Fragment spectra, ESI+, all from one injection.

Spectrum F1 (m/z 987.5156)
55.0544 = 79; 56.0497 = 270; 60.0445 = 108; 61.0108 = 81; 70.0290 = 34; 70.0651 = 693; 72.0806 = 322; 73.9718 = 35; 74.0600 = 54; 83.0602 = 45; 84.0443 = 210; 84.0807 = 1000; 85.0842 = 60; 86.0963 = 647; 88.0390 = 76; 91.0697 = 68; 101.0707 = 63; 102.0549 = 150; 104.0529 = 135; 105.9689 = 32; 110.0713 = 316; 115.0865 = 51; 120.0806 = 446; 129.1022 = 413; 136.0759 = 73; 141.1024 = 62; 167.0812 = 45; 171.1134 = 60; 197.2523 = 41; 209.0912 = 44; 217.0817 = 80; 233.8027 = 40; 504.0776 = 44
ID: Low-mass fragments fit 141.1024 C7H13N2O+, 136.0759 C8H10NO+, 120.0806 C8H10N+, 115.0865 C5H11N2O+, 110.0713 C5H8N3+, 102.0549 C4H8NO2+, 101.0707 C4H9N2O+, 88.0390 C3H6NO2+, 86.0963 C5H12N+, 84.0807 C5H10N+, 84.0443 C4H6NO+, 74.0600 C3H8NO+, 72.0806 C4H10N+, 70.0651 C4H8N+, 60.0445 C2H6NO+, 56.0497 C3H6N+, 55.0544 C4H7+. Commonly read as 120.0806 (phenylalanine immonium), 110.0713 (histidine immonium), 86.0963 (leucine or isoleucine immonium), though other structures fit. tR 4.8 min.

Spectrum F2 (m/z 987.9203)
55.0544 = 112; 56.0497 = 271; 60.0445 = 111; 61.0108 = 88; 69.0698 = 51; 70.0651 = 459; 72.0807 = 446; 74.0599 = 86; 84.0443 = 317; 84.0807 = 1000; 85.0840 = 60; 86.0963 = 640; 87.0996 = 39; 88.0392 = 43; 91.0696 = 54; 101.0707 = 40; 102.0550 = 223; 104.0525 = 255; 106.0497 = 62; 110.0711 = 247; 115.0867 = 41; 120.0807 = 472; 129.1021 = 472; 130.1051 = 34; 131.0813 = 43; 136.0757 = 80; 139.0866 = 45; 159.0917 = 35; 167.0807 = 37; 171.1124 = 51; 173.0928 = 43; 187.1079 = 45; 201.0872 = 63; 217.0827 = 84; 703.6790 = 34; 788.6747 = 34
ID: Low-mass fragments fit 171.1124 C8H15N2O2+, 136.0757 C8H10NO+, 120.0807 C8H10N+, 110.0711 C5H8N3+, 106.0497 C3H8NO3+, 102.0550 C4H8NO2+, 86.0963 C5H12N+, 84.0807 C5H10N+, 84.0443 C4H6NO+, 74.0599 C3H8NO+, 72.0807 C4H10N+, 70.0651 C4H8N+, 69.0698 C5H9+, 60.0445 C2H6NO+, 56.0497 C3H6N+, 55.0544 C4H7+. Commonly read as 120.0807 (phenylalanine immonium), 110.0711 (histidine immonium), 86.0963 (leucine or isoleucine immonium), though other structures fit. tR 4.7 min.

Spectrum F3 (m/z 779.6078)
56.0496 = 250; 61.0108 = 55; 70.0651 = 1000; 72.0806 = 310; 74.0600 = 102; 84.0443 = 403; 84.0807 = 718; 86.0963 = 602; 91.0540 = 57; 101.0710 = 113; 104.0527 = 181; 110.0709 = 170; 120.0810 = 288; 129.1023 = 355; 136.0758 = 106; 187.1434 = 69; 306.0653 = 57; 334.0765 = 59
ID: Low-mass fragments fit 136.0758 C8H10NO+, 120.0810 C8H10N+, 110.0709 C5H8N3+, 101.0710 C4H9N2O+, 91.0540 C7H7+, 86.0963 C5H12N+, 84.0807 C5H10N+, 84.0443 C4H6NO+, 74.0600 C3H8NO+, 72.0806 C4H10N+, 70.0651 C4H8N+, 56.0496 C3H6N+. Commonly read as 120.0810 (phenylalanine immonium), 110.0709 (histidine immonium), 86.0963 (leucine or isoleucine immonium), though other structures fit. tR 4.7 min.

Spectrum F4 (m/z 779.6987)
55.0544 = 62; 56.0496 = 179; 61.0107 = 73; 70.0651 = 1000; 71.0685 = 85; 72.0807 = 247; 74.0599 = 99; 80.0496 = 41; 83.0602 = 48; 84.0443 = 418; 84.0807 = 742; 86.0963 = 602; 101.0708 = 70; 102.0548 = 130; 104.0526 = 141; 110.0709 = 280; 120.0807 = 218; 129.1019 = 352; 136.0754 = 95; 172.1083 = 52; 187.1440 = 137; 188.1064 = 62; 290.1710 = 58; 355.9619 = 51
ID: Low-mass fragments fit 136.0754 C8H10NO+, 120.0807 C8H10N+, 110.0709 C5H8N3+, 102.0548 C4H8NO2+, 101.0708 C4H9N2O+, 86.0963 C5H12N+, 84.0807 C5H10N+, 84.0443 C4H6NO+, 74.0599 C3H8NO+, 72.0807 C4H10N+, 70.0651 C4H8N+, 56.0496 C3H6N+, 55.0544 C4H7+. Commonly read as 120.0807 (phenylalanine immonium), 110.0709 (histidine immonium), 86.0963 (leucine or isoleucine immonium), though other structures fit. tR 4.7 min.

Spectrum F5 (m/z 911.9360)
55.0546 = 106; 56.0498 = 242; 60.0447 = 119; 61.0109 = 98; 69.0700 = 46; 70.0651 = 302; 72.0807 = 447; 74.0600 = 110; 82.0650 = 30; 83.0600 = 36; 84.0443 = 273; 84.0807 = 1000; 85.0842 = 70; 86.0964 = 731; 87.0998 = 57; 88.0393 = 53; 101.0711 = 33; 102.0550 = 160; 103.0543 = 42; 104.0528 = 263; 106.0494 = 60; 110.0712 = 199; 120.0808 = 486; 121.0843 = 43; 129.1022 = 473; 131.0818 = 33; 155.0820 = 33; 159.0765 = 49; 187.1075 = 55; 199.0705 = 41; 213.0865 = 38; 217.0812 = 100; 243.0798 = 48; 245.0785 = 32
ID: Low-mass fragments fit 120.0808 C8H10N+, 110.0712 C5H8N3+, 106.0494 C3H8NO3+, 102.0550 C4H8NO2+, 88.0393 C3H6NO2+, 86.0964 C5H12N+, 84.0807 C5H10N+, 84.0443 C4H6NO+, 74.0600 C3H8NO+, 72.0807 C4H10N+, 70.0651 C4H8N+, 60.0447 C2H6NO+, 56.0498 C3H6N+, 55.0546 C4H7+. Commonly read as 120.0808 (phenylalanine immonium), 110.0712 (histidine immonium), 86.0964 (leucine or isoleucine immonium), though other structures fit. tR 4.7 min.

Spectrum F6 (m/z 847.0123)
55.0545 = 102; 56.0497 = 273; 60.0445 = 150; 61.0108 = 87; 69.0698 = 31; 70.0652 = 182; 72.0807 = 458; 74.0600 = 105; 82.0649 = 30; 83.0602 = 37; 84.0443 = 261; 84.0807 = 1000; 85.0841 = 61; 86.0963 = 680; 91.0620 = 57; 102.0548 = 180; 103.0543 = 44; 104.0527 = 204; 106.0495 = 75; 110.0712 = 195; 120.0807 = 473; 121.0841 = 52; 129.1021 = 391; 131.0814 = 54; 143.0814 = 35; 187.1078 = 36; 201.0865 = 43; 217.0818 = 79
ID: Low-mass fragments fit 131.0814 C5H11N2O2+, 120.0807 C8H10N+, 110.0712 C5H8N3+, 106.0495 C3H8NO3+, 102.0548 C4H8NO2+, 86.0963 C5H12N+, 84.0807 C5H10N+, 84.0443 C4H6NO+, 74.0600 C3H8NO+, 72.0807 C4H10N+, 70.0652 C4H8N+, 60.0445 C2H6NO+, 56.0497 C3H6N+, 55.0545 C4H7+. Commonly read as 120.0807 (phenylalanine immonium), 110.0712 (histidine immonium), 86.0963 (leucine or isoleucine immonium), though other structures fit. tR 4.7 min.

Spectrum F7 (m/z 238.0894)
56.0497 = 25; 58.9952 = 165 = C2H3S+ (loss of C10H13NO2); 76.0215 = 29 = C2H6NS+ (loss of C10H10O2); 86.0058 = 118 = C3H4NS+ (loss of C9H12O2); 86.9899 = 90 = C3H3OS+ (loss of C9H13NO); 88.0392 = 169 = C3H6NO2+ (loss of C9H10S); 91.0539 = 26; 91.0688 = 26; 107.0855 = 311 = C8H11+ (loss of C4H5NO2S); 119.0854 = 109 = C9H11+ (loss of C3H5NO2S); 132.0113 = 33 = C4H6NO2S+ (loss of C8H10); 134.0964 = 693 = C9H12N+ (loss of C3H4O2S); 145.0886 = 154 = C10H11N+•; 146.0963 = 65 = C10H12N+ (loss of C2H4O2S); 149.0416 = 45 = C9H9S+ (loss of C3H7NO2); 151.0575 = 46 = C9H11S+ (loss of C3H5NO2); 158.0963 = 44 = C11H12N+ (loss of CH4O2S); 175.0575 = 35 = C11H11S+ (loss of CH5NO2); 192.0840 = 177 = C11H14NS+ (loss of CH2O2); 238.0893 = 1000 = C12H16NO2S+ precursor
ID: [M+H]+ of C12H15NO2S; a weak lead is 2-(3,4-dimethylphenyl)-1,3-thiazolidine-4-carboxylic acid, Cc1ccc(C2NC(C(=O)O)CS2)cc1C or something close to it. Class: Carboxylic acids and derivatives. tR 4.7 min.
Candidates for C12H15NO2S [M+H]+, with the chance of each: 2-(3,5-dimethylphenyl)-1,3-thiazolidine-4-carboxylic acid, Cc1cc(C)cc(C2NC(C(=O)O)CS2)c1 (0.30); 2-(3,4-dimethylphenyl)-1,3-thiazolidine-4-carboxylic acid, Cc1ccc(C2NC(C(=O)O)CS2)cc1C (0.27); 2-(2,5-dimethylphenyl)-1,3-thiazolidine-4-carboxylic acid, Cc1ccc(C)c(C2NC(C(=O)O)CS2)c1 (0.03); not listed (0.40)

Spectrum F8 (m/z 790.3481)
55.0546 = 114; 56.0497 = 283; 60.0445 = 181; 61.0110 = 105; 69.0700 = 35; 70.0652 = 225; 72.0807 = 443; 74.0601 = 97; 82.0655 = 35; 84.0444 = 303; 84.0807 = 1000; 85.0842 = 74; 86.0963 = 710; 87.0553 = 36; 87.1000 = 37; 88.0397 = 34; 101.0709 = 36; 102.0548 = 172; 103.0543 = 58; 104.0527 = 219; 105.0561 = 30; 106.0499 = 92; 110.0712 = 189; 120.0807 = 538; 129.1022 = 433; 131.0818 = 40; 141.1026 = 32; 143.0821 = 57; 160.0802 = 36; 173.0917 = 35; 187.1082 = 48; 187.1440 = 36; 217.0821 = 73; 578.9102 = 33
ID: Low-mass fragments fit 120.0807 C8H10N+, 110.0712 C5H8N3+, 106.0499 C3H8NO3+, 103.0543 C8H7+, 102.0548 C4H8NO2+, 86.0963 C5H12N+, 84.0807 C5H10N+, 84.0444 C4H6NO+, 74.0601 C3H8NO+, 72.0807 C4H10N+, 70.0652 C4H8N+, 60.0445 C2H6NO+, 56.0497 C3H6N+, 55.0546 C4H7+. Commonly read as 120.0807 (phenylalanine immonium), 110.0712 (histidine immonium), 86.0963 (leucine or isoleucine immonium), though other structures fit. tR 4.7 min.

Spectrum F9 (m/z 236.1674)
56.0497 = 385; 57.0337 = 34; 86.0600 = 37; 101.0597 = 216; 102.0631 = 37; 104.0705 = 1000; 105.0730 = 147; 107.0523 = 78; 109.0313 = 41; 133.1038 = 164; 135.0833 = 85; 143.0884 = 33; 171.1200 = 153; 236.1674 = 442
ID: Candidate ion formulas, none certain: C11H26NO2S+ (86% of fragment height). Top candidate: [M+H]+ of C11H25NO2S. Assuming C11H26NO2S+: assigned ions: 171.1200 C10H19S+, 135.0833 C6H15OS+, 133.1038 C7H17S+, 109.0313 C3H9O2S+, 107.0523 C4H11OS+, 104.0705 C4H10NO2+, 101.0597 C5H9O2+, 56.0497 C3H6N+. tR 4.8 min.

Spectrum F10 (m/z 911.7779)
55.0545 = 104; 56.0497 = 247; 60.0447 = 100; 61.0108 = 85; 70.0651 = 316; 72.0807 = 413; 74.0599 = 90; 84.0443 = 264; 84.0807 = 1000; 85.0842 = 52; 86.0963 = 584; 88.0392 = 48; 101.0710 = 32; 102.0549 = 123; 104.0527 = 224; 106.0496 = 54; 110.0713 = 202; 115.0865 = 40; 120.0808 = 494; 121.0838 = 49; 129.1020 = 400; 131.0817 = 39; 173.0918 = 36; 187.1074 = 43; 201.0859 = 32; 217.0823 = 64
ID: Low-mass fragments fit 120.0808 C8H10N+, 110.0713 C5H8N3+, 106.0496 C3H8NO3+, 102.0549 C4H8NO2+, 86.0963 C5H12N+, 84.0807 C5H10N+, 84.0443 C4H6NO+, 74.0599 C3H8NO+, 72.0807 C4H10N+, 70.0651 C4H8N+, 60.0447 C2H6NO+, 56.0497 C3H6N+, 55.0545 C4H7+. Commonly read as 120.0808 (phenylalanine immonium), 110.0713 (histidine immonium), 86.0963 (leucine or isoleucine immonium), though other structures fit. tR 4.8 min.

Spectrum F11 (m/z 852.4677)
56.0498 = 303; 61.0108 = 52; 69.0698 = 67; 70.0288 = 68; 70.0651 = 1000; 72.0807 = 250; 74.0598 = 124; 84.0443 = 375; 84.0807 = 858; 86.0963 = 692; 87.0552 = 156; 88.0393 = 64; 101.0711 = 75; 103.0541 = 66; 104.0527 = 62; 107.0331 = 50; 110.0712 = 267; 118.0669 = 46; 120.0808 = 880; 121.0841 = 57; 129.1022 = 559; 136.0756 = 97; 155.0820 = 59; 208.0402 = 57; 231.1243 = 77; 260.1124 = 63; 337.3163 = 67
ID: Low-mass fragments fit 136.0756 C8H10NO+, 120.0808 C8H10N+, 110.0712 C5H8N3+, 103.0541 C8H7+, 101.0711 C4H9N2O+, 88.0393 C3H6NO2+, 87.0552 C3H7N2O+, 86.0963 C5H12N+, 84.0807 C5H10N+, 84.0443 C4H6NO+, 74.0598 C3H8NO+, 72.0807 C4H10N+, 70.0651 C4H8N+, 70.0288 C3H4NO+, 69.0698 C5H9+, 56.0498 C3H6N+. Commonly read as 120.0808 (phenylalanine immonium), 110.0712 (histidine immonium), 86.0963 (leucine or isoleucine immonium), though other structures fit. tR 4.7 min.

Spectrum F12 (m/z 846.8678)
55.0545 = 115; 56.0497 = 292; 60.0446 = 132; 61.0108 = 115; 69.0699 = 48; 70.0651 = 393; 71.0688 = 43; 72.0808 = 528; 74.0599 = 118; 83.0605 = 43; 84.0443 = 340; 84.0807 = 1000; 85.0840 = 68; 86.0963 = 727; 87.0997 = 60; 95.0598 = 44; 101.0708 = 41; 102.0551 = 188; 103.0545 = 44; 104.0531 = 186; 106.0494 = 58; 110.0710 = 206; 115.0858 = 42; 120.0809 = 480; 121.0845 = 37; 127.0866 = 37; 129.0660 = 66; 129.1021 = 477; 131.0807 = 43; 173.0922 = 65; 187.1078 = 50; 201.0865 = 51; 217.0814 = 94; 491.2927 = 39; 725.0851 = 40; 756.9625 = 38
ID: Low-mass fragments fit 173.0922 C7H13N2O3+, 129.0660 C5H9N2O2+, 120.0809 C8H10N+, 110.0710 C5H8N3+, 106.0494 C3H8NO3+, 102.0551 C4H8NO2+, 86.0963 C5H12N+, 84.0807 C5H10N+, 84.0443 C4H6NO+, 74.0599 C3H8NO+, 72.0808 C4H10N+, 70.0651 C4H8N+, 60.0446 C2H6NO+, 56.0497 C3H6N+, 55.0545 C4H7+. Commonly read as 120.0809 (phenylalanine immonium), 110.0710 (histidine immonium), 86.0963 (leucine or isoleucine immonium), though other structures fit. tR 4.8 min.

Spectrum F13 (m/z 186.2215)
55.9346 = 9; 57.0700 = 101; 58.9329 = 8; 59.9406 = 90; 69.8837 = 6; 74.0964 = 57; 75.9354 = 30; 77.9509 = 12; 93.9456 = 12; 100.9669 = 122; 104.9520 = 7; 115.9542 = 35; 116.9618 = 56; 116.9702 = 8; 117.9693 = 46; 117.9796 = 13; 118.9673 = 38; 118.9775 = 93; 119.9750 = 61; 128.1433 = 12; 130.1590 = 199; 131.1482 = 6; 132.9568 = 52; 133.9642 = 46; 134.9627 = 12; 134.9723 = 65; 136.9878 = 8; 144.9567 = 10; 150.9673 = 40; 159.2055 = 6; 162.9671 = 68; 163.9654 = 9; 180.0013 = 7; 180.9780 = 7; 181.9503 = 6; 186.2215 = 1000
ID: Composition C12H28N+; not identified further. tR 4.8 min.

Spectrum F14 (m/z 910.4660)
56.0498 = 106 = C3H6N+; 70.0651 = 1000 = C4H8N+; 71.0684 = 78; 72.0807 = 244 = C4H10N+; 74.0600 = 50 = C3H8NO+; 79.9911 = 42; 84.0443 = 224 = C4H6NO+; 84.0808 = 417 = C5H10N+; 86.0963 = 270 = C5H12N+; 88.0391 = 54 = C3H6NO2+; 91.0614 = 97; 101.0709 = 53; 102.0547 = 70 = C4H8NO2+; 110.0713 = 168; 120.0806 = 160 = C8H10N+; 127.0866 = 49; 129.1021 = 174; 130.0650 = 73 = C9H8N+; 136.0754 = 93 = C8H10NO+; 542.1940 = 53 = C17H36NO18+
ID: Ion formula probably C42H72NO20+. Another ion of the same compound would help confirm this. tR 4.8 min.

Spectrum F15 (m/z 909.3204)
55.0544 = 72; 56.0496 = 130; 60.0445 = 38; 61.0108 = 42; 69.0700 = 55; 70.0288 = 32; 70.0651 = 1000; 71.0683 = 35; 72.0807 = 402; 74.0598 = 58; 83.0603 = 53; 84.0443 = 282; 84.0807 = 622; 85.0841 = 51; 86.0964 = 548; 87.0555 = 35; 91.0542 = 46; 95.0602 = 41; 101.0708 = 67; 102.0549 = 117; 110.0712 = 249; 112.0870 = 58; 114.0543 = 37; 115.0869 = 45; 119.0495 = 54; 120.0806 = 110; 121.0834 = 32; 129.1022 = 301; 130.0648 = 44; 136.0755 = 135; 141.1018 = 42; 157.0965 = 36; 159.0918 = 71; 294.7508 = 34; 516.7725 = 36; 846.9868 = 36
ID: Low-mass fragments fit 159.0918 C10H11N2+, 136.0755 C8H10NO+, 120.0806 C8H10N+, 112.0870 C5H10N3+, 110.0712 C5H8N3+, 102.0549 C4H8NO2+, 101.0708 C4H9N2O+, 86.0964 C5H12N+, 84.0807 C5H10N+, 84.0443 C4H6NO+, 83.0603 C4H7N2+, 74.0598 C3H8NO+, 72.0807 C4H10N+, 70.0651 C4H8N+, 69.0700 C5H9+, 56.0496 C3H6N+, 55.0544 C4H7+. Commonly read as 110.0712 (histidine immonium), 86.0964 (leucine or isoleucine immonium), 84.0807 (lysine or pipecolate immonium), though other structures fit. tR 4.8 min.

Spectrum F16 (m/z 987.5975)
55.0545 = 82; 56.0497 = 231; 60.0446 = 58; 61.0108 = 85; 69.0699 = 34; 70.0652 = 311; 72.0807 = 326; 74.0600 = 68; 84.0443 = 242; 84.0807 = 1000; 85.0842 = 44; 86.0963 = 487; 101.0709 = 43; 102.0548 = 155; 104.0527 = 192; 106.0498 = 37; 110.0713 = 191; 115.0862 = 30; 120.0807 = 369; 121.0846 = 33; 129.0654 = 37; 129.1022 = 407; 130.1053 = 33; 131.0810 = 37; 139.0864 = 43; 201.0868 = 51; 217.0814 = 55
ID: Low-mass fragments fit 120.0807 C8H10N+, 110.0713 C5H8N3+, 102.0548 C4H8NO2+, 86.0963 C5H12N+, 84.0807 C5H10N+, 84.0443 C4H6NO+, 74.0600 C3H8NO+, 72.0807 C4H10N+, 70.0652 C4H8N+, 60.0446 C2H6NO+, 56.0497 C3H6N+, 55.0545 C4H7+. Commonly read as 120.0807 (phenylalanine immonium), 110.0713 (histidine immonium), 86.0963 (leucine or isoleucine immonium), though other structures fit. tR 4.7 min.

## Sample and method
Organism or sample type: Mus musculus
Mass spectrometer: Q Exactive
Preparation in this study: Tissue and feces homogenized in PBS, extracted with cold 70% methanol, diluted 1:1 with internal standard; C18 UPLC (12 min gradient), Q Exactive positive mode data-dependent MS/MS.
Genotype: wild type
Material: feces
Extract: 70% methanol
Title: BAAT knockout mouse metabolome
Keywords: Mouse, bile acid, BAAT
MassIVE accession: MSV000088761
